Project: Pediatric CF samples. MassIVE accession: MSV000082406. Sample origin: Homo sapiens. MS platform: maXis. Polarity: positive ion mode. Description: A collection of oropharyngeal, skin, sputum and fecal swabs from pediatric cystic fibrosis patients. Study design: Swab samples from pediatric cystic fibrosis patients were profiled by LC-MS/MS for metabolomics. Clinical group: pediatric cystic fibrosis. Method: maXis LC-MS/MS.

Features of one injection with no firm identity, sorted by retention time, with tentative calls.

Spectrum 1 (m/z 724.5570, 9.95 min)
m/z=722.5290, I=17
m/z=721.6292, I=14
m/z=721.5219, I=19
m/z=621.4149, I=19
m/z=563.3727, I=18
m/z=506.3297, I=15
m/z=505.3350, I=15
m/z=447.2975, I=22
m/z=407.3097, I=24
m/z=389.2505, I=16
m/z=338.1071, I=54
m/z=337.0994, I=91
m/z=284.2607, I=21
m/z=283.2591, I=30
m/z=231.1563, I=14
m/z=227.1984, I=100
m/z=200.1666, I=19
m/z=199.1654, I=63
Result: Composition C38H78NO11+; not identified further. This scan alone may not settle the call.

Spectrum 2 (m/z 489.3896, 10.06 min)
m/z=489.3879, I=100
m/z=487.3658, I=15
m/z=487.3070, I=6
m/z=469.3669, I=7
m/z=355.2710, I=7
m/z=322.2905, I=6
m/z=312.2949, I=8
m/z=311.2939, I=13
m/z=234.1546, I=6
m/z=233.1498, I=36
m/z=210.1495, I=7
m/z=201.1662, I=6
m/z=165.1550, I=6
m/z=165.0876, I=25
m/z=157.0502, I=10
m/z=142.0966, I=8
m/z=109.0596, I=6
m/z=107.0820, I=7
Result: Tentative composition C29H54NaO4+. Another ion of the same compound would help confirm this.

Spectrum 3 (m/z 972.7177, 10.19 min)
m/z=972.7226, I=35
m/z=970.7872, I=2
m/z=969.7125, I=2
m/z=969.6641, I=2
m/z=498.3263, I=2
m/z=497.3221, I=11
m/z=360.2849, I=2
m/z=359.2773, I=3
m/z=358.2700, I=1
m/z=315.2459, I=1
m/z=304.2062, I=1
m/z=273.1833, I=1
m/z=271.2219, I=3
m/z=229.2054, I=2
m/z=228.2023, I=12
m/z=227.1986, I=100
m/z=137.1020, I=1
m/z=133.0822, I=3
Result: Composition C50H102NO16+; not identified further. This scan alone may not settle the call.
